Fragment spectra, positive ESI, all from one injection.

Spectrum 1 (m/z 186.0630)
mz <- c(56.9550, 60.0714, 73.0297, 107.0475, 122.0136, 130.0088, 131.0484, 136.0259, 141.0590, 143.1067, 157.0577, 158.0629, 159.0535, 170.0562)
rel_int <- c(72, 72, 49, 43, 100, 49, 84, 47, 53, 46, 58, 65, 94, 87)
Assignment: Neutral losses: HCN to 159.0535. Formula: undetermined. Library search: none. Elutes at 0.7 min.

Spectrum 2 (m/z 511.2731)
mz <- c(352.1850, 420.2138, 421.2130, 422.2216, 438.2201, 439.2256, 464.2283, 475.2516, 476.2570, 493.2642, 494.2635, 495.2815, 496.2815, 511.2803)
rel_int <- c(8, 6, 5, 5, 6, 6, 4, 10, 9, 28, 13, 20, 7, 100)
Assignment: Neutral losses: H2O to 493.2642, 2 H2O to 475.2516, C3H9NO2 to 420.2138. Formula: undetermined. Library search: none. Elutes at 1.9 min.

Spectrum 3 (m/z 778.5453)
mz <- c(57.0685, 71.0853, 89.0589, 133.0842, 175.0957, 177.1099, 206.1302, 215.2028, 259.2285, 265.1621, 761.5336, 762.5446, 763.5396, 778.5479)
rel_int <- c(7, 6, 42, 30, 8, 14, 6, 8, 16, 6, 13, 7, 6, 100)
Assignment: By mass alone: 89.0589 C4H9O2+, 71.0853 C5H11+, 57.0685 C4H9+. Possible markers: 89.0589 (polyethylene glycol unit). Formula: undetermined. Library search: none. Elutes at 2.2 min.

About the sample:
Species: Antarctic bacteria
Mass spectrometer: Agilent QTOF
Data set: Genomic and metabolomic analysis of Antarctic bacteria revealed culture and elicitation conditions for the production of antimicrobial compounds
